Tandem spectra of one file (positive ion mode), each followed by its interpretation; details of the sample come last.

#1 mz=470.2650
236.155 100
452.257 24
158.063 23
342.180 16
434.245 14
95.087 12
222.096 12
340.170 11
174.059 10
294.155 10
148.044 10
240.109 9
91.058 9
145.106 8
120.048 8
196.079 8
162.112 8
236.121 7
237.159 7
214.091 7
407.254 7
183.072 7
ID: Small ions: 95.087 C7H11+. Formula: undetermined. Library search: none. tR 249 s.

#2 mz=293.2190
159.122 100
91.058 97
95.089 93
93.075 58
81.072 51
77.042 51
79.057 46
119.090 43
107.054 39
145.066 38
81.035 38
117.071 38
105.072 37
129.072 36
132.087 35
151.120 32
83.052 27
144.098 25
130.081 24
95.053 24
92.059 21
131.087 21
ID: Formula: undetermined. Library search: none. tR 246 s.

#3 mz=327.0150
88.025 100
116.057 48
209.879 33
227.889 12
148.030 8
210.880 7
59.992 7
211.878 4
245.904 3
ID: Likely inorganic or metal-containing ion. This scan alone may not settle the call. (p = 0.78). tR 255 s.

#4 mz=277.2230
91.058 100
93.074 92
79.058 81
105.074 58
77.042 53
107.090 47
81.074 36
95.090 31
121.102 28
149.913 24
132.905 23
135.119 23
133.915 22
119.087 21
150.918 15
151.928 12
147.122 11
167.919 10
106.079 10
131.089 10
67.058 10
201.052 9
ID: Formula: undetermined. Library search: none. tR 261 s.

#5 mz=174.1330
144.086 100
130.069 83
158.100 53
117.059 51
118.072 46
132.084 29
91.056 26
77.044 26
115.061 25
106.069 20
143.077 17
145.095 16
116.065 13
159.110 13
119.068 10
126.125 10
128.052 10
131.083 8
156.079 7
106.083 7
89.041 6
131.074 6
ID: Mass differences fit C5H8 to 106.069. Candidate ion formulas, none certain: C9H20NS+ (score 0.28, explains 36%). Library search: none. tR 285 s.

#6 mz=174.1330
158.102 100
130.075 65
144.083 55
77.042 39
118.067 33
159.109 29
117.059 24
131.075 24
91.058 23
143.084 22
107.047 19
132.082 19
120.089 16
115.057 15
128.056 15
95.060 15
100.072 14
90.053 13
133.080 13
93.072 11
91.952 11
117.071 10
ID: Formula: undetermined. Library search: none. tR 295 s.

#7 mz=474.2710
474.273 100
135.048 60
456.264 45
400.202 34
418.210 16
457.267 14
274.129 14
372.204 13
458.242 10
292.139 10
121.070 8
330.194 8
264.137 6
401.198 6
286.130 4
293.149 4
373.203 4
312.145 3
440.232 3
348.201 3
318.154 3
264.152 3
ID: Tentative composition C27H40NO4S+. tR 263 s.

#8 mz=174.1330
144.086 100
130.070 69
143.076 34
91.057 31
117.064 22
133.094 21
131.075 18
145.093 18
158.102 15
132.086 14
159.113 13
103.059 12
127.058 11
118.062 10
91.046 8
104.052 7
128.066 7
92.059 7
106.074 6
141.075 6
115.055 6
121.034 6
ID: Mass differences fit C3H6 to 132.086. Formula: undetermined. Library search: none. tR 288 s.

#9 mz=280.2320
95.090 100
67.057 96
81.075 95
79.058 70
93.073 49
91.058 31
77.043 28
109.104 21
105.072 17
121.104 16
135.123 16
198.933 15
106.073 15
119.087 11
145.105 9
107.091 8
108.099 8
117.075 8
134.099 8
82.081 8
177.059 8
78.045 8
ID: Formula: undetermined. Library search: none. tR 323 s.

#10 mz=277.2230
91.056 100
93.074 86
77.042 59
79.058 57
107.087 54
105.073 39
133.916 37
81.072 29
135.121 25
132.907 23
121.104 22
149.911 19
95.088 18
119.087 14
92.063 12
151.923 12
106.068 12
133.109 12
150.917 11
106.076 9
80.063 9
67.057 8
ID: Formula: undetermined. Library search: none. tR 261 s.

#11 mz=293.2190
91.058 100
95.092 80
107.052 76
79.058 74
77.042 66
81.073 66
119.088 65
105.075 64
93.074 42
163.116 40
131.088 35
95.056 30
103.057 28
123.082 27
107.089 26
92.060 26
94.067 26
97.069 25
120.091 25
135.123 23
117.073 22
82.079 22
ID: Formula: undetermined. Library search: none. tR 245 s.

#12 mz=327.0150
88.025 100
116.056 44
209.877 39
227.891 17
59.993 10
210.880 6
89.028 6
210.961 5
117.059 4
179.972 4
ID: Likely inorganic or metal-containing ion. This scan alone may not settle the call. (p = 0.78). tR 256 s.

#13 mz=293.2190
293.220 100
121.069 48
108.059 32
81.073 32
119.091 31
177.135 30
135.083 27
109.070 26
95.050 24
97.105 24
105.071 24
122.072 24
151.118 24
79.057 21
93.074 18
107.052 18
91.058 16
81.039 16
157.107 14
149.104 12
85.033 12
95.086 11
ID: Small ions: 95.086 C7H11+. Formula: undetermined. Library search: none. tR 279 s.

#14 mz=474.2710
474.272 100 C27H40NO4S+ (precursor)
135.048 84 C5H11O2S+
456.261 66 C27H38NO3S+
400.198 28 C23H30NO3S+
292.140 25 C16H22NO2S+
418.209 24 C23H32NO4S+
372.201 24 C22H30NO2S+
457.266 17
458.245 17
264.142 13 C15H22NOS+
274.133 13
440.233 12
348.206 11
208.085 9
330.191 9 C20H28NOS+
275.131 7
459.243 7
401.210 7
195.071 7
136.051 6
444.225 6 C25H34NO4S+
206.104 6
ID: Tentative composition C27H40NO4S+. (p = 0.51). tR 264 s.
Possible structures for C27H39NO4S [M+H]+ (probability): CCCCC1(CCCC)CS(=O)(=O)c2ccc(N(C)C)cc2C(c2ccc(OC)cc2)C1O: 33%; not listed: 67%

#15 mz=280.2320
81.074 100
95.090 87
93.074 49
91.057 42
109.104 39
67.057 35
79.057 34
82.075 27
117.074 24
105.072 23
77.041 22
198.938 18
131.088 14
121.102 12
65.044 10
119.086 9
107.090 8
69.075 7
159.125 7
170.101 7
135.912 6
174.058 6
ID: Formula: undetermined. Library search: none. tR 324 s.

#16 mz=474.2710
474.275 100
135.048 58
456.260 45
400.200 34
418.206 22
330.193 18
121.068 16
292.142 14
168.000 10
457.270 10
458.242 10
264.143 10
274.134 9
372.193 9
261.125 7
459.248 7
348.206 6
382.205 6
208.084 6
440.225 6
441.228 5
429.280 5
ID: Mass differences fit H2O to 456.260, C4H8 to 418.206. Formula: undetermined. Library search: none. tR 262 s.

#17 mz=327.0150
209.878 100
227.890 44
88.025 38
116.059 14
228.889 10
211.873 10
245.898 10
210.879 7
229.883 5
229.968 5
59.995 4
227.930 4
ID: Likely inorganic or metal-containing ion. (p = 0.80). tR 259 s.

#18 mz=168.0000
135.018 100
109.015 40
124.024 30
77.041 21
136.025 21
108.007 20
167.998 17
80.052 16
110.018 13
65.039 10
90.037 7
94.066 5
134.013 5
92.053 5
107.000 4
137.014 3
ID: Formula: undetermined. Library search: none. tR 326 s.

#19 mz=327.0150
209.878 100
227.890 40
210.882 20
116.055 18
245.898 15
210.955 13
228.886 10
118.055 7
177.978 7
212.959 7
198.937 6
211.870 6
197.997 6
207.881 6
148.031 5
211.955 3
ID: Likely inorganic or metal-containing ion. (p = 0.80). tR 254 s.

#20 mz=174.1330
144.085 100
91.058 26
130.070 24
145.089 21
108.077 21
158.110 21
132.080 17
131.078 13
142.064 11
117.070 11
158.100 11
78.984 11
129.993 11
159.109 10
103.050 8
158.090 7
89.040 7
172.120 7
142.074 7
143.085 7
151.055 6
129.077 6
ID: Formula: undetermined. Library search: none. tR 296 s.

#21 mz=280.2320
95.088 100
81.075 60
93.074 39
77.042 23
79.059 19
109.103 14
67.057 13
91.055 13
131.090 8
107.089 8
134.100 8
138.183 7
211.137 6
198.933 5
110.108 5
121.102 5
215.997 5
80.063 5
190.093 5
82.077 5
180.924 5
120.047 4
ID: Formula: undetermined. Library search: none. tR 322 s.

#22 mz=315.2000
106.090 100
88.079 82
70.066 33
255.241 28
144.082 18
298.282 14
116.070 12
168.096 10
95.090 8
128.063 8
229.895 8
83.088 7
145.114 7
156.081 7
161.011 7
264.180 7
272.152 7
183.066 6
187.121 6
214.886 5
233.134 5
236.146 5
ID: Small ions: 70.066 C4H8N+. Possible markers: 70.066 (proline immonium). Formula: undetermined. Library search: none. tR 310 s.

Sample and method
Organism or sample type: Gaeumannomyces graminis
Instrument: Xevo G2 Q-Tof
Preparation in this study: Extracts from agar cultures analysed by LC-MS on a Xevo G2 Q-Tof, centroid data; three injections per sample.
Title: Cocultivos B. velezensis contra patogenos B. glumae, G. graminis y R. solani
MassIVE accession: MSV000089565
